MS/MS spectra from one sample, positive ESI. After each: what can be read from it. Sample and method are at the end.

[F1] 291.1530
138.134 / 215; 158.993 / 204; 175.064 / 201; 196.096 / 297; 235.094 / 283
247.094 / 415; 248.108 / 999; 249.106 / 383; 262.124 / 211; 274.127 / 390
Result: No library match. Formula: undetermined. Precursor loses NH3 to 274.127, C3H6 to 249.106. Retention time: 6.4 min.

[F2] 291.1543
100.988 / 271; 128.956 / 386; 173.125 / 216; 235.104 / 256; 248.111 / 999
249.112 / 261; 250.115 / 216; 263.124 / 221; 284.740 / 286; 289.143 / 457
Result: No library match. Formula: undetermined. Precursor loses C2H4 to 263.124. Retention time: 8.4 min.

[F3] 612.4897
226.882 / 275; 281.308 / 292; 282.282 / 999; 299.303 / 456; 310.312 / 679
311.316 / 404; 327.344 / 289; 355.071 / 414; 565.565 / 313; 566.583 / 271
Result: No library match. Formula: undetermined. Retention time: 9.6 min.

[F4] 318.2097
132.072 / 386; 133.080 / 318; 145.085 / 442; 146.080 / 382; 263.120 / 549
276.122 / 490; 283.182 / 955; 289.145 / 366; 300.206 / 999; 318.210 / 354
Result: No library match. Formula: undetermined. Low-mass fragments fit 146.080 C6H12NO3+. Retention time: 3.7 min.

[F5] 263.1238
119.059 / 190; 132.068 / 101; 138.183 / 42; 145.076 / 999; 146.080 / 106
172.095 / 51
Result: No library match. Formula: undetermined. Retention time: 2.8 min.

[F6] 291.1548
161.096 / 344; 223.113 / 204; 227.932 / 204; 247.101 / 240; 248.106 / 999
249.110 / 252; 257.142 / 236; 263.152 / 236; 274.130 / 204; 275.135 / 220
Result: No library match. Formula: undetermined. Precursor loses NH3 to 274.130. Retention time: 7.5 min.

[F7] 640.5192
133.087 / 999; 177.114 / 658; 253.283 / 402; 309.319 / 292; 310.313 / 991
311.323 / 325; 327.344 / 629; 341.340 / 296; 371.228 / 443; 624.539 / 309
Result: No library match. Formula: undetermined. Retention time: 10.2 min.

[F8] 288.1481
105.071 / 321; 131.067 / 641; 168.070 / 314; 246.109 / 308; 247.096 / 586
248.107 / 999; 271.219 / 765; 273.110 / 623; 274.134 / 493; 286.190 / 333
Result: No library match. Formula: undetermined. Retention time: 5.0 min.

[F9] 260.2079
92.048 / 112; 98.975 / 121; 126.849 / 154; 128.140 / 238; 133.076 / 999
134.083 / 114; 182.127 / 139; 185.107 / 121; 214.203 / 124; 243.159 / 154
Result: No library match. Formula candidates: C16H26N3+, score 0.09. Precursor loses CH2O2 to 214.203. Retention time: 4.1 min.

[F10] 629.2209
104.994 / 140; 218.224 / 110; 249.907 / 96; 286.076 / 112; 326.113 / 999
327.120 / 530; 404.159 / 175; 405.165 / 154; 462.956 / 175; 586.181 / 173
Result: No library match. Formula: undetermined. Retention time: 6.2 min.

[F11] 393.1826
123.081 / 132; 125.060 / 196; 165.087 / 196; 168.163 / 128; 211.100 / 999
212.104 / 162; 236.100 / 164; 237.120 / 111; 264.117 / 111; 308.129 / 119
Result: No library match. Formula candidates: C20H29N2O4S+, score 0.14. Retention time: 3.5 min.

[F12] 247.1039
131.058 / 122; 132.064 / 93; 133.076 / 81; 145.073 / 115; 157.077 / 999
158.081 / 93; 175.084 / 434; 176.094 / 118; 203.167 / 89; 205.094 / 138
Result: Tentative composition C13H15N2O3+. A better scan would help confirm this. Estimated probability 0.65. Retention time: 2.7 min.
Peaks:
- 132.064 C5H10NO3+
- 133.076 C8H9N2+
- 157.077 C10H9N2+ loss of C3H6O3

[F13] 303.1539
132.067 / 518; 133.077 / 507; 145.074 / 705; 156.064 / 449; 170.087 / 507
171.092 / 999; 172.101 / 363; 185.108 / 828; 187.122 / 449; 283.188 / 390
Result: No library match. Formula candidates: C13H23N2O6+, score 0.16. Retention time: 3.7 min.

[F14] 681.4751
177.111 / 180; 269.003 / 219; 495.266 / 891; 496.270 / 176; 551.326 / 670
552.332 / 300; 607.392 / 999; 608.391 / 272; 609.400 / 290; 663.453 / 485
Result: Tentative composition C42H67NO4P+. What was isolated is the M+1 isotope of that ion. Estimated probability 0.60. Retention time: 9.8 min.

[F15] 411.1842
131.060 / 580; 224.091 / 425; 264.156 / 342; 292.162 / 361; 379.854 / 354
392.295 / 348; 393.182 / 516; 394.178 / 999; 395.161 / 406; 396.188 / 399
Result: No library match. Formula: undetermined. Retention time: 3.9 min.

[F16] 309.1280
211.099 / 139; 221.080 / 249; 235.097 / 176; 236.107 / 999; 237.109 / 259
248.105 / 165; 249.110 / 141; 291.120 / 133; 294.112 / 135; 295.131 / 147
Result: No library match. Formula: undetermined. Precursor loses H2O to 291.120, C2H4O2 to 249.110. Retention time: 3.3 min.

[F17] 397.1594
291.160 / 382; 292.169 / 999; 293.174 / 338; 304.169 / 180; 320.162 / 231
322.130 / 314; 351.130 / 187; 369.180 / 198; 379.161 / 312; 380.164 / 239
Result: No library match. Formula candidates: C18H25N2O8+, score 0.14. Precursor loses C2H5NO2 to 322.130. Retention time: 3.6 min.

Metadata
MS platform: impact
Preparation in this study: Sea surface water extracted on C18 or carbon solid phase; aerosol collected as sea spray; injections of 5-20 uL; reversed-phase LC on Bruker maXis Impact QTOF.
Material: sea surface water
Extract: C18 solid-phase filter
Method: injection 20 uL
Project: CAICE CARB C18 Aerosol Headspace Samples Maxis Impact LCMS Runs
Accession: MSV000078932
